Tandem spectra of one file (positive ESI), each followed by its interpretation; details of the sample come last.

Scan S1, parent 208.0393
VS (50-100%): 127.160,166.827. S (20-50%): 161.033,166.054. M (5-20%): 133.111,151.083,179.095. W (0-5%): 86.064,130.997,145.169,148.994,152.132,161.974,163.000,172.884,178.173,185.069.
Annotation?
Likely inorganic or metal-containing ion. This scan alone may not settle the call. Confidence 0.78. It comes off at 826 s.

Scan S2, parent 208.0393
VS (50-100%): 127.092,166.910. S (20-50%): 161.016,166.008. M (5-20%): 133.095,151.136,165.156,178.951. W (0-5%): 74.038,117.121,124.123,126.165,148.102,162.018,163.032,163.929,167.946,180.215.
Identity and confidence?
Likely inorganic or metal-containing ion. This scan alone may not settle the call. Confidence 0.78. It comes off at 823 s.

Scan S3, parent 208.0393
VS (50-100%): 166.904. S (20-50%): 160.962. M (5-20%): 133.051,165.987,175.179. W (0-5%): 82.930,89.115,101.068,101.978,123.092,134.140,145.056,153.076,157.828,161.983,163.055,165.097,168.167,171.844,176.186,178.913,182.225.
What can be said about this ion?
Likely inorganic or metal-containing ion. This scan alone may not settle the call. Confidence 0.78. It comes off at 825 s.

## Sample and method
Source: Thalassiosira pseudonana
Mass spectrometer: Thermo Scientific LTQ FT Ultra
Extract: 90:10 water:acetonitrile
Method: reverse phase LC, LTQ FT Ultra, ESI positive
Data set: MetaboLights MTBLS144 - GNPS Dissolved organic matter produced by Thalassiosira pseudonana
